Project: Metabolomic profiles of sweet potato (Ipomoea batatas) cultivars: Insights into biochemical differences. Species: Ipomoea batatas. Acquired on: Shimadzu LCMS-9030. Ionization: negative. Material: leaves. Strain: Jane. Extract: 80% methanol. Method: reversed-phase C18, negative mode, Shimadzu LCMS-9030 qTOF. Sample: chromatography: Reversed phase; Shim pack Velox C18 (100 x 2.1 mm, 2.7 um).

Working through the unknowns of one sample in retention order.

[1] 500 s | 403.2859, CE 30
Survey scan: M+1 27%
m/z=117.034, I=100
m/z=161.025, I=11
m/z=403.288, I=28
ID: Likely formula C25H40O4 ([M-H]-, ion C25H39O4-).
Ranked candidates for C25H40O4 [M-H]-: bis(2-ethylhexyl) 2-phenylpropanedioate, CCCCC(CC)COC(=O)C(C(=O)OCC(CC)CCCC)c1ccccc1 0.16 | hexadecyl 3-(3,4-dihydroxyphenyl)prop-2-enoate, CCCCCCCCCCCCCCCCOC(=O)C=Cc1ccc(O)c(O)c1 0.11 | bis(2-ethylhexyl) cyclohepta-1,3,6-triene-1,2-dicarboxylate, CCCCC(CC)COC(=O)C1=C(C(=O)OCC(CC)CCCC)C=CCC=C1 0.04 | not listed 0.69
Peak formulas, by exact mass: m/z 403.288 precursor | m/z 161.025 C9H5O3- | m/z 117.034 C8H5O-

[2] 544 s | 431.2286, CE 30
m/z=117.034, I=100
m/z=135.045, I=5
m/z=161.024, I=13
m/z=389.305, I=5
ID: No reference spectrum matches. Formula candidates: C21H35O9- 0.73. Top candidate: [M-H]- of C21H36O9. If C21H35O9-: peaks explained: 161.024 C9H5O3-, 135.045 C8H7O2-, 117.034 C8H5O-. The spectrum may be mixed.

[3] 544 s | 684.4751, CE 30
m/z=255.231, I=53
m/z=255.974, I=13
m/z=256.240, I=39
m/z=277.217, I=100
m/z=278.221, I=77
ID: Probably PA 35:3, C38H69O8P, as [M-H]-. The selected precursor is its M+1 isotope peak.
